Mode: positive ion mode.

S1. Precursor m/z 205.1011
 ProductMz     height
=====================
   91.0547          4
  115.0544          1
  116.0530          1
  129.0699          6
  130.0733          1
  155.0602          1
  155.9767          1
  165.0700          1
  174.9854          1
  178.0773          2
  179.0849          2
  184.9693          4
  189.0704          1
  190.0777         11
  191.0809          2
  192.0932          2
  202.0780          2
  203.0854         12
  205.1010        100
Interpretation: Ion formula C16H13+; adduct and structure open. RT 335 s.
Peak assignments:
- 91.0547 C7H7+ loss of C9H6
- 115.0544 C9H7+ loss of C7H6
- 129.0699 C10H9+ loss of C6H4
- 165.0700 C13H9+ loss of C3H4
- 178.0773 C14H10+•
- 179.0849 C14H11+ loss of C2H2
- 189.0704 C15H9+ loss of CH4
- 190.0777 C15H10+•
- 192.0932 C15H12+•
- 205.1010 C16H13+ precursor

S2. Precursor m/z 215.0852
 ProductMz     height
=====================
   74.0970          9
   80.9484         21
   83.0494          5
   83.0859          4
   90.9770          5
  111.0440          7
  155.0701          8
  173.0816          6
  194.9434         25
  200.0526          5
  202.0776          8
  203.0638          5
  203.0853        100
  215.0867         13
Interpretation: Fragments with one fitting formula: 111.0440 C6H7O2+, 74.0970 C4H12N+. Ranked ion formulas (unconfirmed): C17H11+ (score 0.34, explains 30%); C9H15N2O2S+ (score 0.11, explains 46%). RT 340 s.

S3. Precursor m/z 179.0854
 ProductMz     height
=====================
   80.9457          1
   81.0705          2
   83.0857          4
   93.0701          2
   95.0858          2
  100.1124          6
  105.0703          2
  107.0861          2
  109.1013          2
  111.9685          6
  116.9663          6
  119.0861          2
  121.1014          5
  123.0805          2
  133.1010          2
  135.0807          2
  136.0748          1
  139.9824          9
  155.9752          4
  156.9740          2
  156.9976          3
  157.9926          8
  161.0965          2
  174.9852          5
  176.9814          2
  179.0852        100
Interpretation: Fragments with one fitting formula: 105.0703 C8H9+, 100.1124 C6H14N+, 83.0857 C6H11+. RT 340 s.

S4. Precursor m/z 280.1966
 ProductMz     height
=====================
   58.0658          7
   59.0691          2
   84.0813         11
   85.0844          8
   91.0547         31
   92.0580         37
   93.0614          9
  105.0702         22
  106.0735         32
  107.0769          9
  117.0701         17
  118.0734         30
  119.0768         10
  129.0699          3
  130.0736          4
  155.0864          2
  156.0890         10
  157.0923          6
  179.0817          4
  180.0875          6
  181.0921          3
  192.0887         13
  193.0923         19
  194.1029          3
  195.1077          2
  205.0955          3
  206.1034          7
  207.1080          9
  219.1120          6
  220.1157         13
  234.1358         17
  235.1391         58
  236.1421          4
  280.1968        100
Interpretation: Mass differences fit C2H7N to 235.1391. RT 340 s.

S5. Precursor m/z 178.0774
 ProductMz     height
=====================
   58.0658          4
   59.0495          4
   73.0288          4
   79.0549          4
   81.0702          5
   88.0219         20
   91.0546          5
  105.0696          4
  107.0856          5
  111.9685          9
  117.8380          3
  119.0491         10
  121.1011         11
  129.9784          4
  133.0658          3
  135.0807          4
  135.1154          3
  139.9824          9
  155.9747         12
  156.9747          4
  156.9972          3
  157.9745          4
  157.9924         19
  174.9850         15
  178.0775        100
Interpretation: No confident match or formula. RT 342 s.

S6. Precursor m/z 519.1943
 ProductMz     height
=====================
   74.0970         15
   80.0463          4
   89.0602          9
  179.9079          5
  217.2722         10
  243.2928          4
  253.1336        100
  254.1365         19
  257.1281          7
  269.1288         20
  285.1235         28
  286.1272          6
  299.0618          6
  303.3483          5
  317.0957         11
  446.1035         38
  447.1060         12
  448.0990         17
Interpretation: Fragments with one fitting formula: 89.0602 C4H9O2+, 74.0970 C4H12N+. RT 350 s.

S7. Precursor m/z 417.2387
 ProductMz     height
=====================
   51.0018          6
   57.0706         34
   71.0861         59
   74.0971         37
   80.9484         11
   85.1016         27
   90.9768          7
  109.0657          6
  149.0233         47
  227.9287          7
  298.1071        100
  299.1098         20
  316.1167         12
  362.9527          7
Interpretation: Best ion formula, uncertain: C23H33N2O5+. RT 382 s.
Peak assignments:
- 57.0706 C4H9+
- 71.0861 C5H11+
- 74.0971 C4H12N+
- 85.1016 C6H13+
- 109.0657 C7H9O+
- 149.0233 C8H5O3+

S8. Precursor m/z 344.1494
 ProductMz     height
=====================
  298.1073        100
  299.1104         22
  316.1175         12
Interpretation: Likely formula C19H21NO5 ([M+H]+, ion C19H22NO5+). RT 382 s.
Peak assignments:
- 298.1073 C17H16NO4+ loss of C2H6O
- 316.1175 C17H18NO5+ loss of C2H4

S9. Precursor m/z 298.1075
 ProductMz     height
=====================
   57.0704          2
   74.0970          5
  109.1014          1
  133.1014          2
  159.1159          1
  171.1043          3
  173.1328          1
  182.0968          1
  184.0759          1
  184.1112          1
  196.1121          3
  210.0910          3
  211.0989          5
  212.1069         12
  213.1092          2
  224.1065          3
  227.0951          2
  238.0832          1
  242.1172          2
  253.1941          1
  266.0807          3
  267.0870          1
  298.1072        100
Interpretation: Likely formula C17H15NO4 ([M+H]+, ion C17H16NO4+). RT 382 s.
Peak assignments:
- 57.0704 C4H9+
- 171.1043 C12H13N+•
- 182.0968 C13H12N+ loss of C4H4O4
- 184.0759 C12H10NO+ loss of C5H6O3
- 196.1121 C14H14N+ loss of C3H2O4
- 210.0910 C14H12NO+ loss of C3H4O3
- 211.0989 C14H13NO+•
- 212.1069 C14H14NO+ loss of C3H2O3
- 224.1065 C15H14NO+ loss of C2H2O3
- 227.0951 C14H13NO2+•
- 242.1172 C15H16NO2+ loss of C2O2
- 266.0807 C16H12NO3+ loss of CH4O
- 298.1072 C17H16NO4+ precursor

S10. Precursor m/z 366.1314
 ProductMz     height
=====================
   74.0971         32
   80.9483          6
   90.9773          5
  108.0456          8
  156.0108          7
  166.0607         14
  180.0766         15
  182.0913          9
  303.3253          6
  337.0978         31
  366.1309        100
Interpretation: Likely formula C19H21NO5 ([M+Na]+, ion C19H21NNaO5+). This ion alone may not settle the call. RT 383 s.
Peak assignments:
- 74.0971 C4H12N+
- 366.1309 C19H21NNaO5+ precursor

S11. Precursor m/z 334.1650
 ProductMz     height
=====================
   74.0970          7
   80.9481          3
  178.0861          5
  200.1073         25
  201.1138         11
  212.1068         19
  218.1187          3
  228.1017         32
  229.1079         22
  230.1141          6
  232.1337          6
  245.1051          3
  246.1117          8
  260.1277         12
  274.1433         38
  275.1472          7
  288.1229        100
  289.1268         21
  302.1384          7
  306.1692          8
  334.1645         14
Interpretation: Likely formula C18H23NO5 ([M+H]+, ion C18H24NO5+). RT 385 s.
Peak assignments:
- 74.0970 C4H12N+
- 178.0861 C10H12NO2+ loss of C8H12O3
- 200.1073 C13H14NO+ loss of C5H10O4
- 212.1068 C14H14NO+ loss of C4H10O4
- 228.1017 C14H14NO2+ loss of C4H10O3
- 229.1079 C11H17O5+ loss of C7H7N
- 232.1337 C14H18NO2+ loss of C4H6O3
- 260.1277 C15H18NO3+ loss of C3H6O2
- 274.1433 C16H20NO3+ loss of C2H4O2
- 288.1229 C16H18NO4+ loss of C2H6O
- 302.1384 C17H20NO4+ loss of CH4O
- 334.1645 C18H24NO5+ precursor

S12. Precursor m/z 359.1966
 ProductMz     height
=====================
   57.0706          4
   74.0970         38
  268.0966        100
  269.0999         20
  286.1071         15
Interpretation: Fragments with one fitting formula: 74.0970 C4H12N+. Ranked ion formulas (unconfirmed): C20H27N2O4+ (score 0.19, explains 35%). RT 387 s.

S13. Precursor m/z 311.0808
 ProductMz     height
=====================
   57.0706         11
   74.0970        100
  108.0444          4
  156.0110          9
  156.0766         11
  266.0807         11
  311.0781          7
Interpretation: Best ion formula, uncertain: C12H15N4O4S+. RT 390 s.

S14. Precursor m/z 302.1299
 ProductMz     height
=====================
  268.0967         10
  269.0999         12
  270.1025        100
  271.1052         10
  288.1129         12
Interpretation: Best ion formula, uncertain: C19H16N3O+. RT 391 s.
Peak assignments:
- 270.1025 C18H12N3+ loss of CH4O
- 288.1129 C18H14N3O+ loss of CH2

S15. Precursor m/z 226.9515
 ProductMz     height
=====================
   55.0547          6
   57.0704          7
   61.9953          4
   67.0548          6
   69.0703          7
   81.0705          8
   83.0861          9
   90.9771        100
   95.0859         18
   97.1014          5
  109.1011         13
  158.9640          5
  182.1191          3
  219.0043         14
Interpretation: Reads as salt cluster ion (C3H3O6Na4+). RT 396 s.

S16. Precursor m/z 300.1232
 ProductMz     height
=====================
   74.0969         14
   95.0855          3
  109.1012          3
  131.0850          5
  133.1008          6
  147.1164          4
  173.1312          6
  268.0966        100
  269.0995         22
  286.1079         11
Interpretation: Likely formula C17H17NO4 ([M+H]+, ion C17H18NO4+). RT 397 s.
Peak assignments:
- 131.0850 C10H11+ loss of C7H7NO4
- 133.1008 C10H13+ loss of C7H5NO4
- 268.0966 C16H14NO3+ loss of CH4O
- 286.1079 C16H16NO4+ loss of CH2

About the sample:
MS platform: Q Exactive HF
Preparation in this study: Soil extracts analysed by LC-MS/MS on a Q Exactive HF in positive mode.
Run type: pooled QC
Project: Tuebingen Forest Soil Meta-Metabolome
Accession: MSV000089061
